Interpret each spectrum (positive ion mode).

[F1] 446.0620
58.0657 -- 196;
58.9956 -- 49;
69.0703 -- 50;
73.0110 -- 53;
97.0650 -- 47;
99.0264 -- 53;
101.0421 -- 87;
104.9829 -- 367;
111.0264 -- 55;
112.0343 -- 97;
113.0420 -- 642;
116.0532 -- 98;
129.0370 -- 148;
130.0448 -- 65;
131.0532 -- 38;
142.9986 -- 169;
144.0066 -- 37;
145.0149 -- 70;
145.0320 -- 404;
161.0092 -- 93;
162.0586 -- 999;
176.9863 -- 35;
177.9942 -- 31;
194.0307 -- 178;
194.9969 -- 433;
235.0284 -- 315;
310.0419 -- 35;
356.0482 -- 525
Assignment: Low-mass fragments fit 69.0703 C5H9+, 58.0657 C3H8N+. Formula: undetermined. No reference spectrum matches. Eluted at 363 s.

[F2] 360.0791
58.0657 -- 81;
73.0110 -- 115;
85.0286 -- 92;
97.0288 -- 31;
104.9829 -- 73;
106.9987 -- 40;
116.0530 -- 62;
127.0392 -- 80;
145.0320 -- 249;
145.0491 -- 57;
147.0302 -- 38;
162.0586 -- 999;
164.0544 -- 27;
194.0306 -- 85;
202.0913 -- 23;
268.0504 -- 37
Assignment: Best ion formula, uncertain: C18H15O8+. The selected precursor is its M+1 isotope peak. Eluted at 364 s.

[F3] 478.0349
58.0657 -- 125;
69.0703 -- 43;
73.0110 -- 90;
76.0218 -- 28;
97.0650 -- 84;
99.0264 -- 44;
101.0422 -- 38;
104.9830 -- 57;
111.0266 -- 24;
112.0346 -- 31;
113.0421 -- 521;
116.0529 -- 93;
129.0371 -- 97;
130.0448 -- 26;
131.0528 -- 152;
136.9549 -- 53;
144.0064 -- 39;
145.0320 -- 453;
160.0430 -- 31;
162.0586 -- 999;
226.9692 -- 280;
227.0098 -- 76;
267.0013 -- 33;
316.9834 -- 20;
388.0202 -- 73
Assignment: Low-mass fragments fit 97.0650 C6H9O+, 58.0657 C3H8N+. Formula: undetermined. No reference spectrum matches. Eluted at 365 s.

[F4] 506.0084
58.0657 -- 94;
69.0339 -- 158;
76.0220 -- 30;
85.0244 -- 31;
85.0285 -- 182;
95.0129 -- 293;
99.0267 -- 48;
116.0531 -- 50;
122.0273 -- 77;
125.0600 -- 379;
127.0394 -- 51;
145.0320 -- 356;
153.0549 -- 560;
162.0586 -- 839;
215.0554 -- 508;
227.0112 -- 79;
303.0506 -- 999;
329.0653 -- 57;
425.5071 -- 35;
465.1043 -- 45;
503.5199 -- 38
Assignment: Low-mass fragments fit 153.0549 C8H9O3+, 127.0394 C6H7O3+, 125.0600 C7H9O2+, 95.0129 C5H3O2+, 85.0285 C4H5O2+, 69.0339 C4H5O+, 58.0657 C3H8N+. Formula: undetermined. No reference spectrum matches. Eluted at 366 s.

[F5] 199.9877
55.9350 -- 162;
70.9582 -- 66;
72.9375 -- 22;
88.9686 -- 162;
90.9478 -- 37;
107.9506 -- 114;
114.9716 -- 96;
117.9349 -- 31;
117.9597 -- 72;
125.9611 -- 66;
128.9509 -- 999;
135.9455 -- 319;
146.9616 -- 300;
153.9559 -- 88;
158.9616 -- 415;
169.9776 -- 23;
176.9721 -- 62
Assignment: Reads as inorganic or metal-containing ion. Eluted at 368 s.

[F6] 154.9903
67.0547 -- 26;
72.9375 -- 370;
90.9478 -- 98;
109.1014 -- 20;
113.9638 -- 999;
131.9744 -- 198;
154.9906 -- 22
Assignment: Reads as inorganic or metal-containing ion. Eluted at 370 s.

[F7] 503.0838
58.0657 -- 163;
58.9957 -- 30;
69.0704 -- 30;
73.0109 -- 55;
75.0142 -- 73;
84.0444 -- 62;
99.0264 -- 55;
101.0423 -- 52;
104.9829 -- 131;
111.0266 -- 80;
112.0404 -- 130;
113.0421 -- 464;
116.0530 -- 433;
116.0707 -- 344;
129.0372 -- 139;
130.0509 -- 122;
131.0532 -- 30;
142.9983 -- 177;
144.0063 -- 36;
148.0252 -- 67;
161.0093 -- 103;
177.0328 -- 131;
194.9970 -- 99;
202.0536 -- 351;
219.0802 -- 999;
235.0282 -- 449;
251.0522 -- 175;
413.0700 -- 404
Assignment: Low-mass fragments fit 116.0707 C5H10NO2+, 84.0444 C4H6NO+, 58.0657 C3H8N+. Formula: undetermined. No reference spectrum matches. Eluted at 372 s.

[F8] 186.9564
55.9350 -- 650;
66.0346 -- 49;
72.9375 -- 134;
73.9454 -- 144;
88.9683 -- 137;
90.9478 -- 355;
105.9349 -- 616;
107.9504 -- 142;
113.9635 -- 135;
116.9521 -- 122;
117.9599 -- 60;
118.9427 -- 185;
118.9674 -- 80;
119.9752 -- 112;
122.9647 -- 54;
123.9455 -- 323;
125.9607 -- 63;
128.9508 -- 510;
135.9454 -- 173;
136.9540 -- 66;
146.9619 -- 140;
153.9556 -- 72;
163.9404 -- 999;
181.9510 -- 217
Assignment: Reads as inorganic or metal-containing ion. Eluted at 372 s.

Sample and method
Mass spectrometer: Q Exactive
Sample: material: Onions; extract: methanol-water 1:1; method: reverse phase C18, positive ESI, Q Exactive
Study: Burger ingredients common human diet
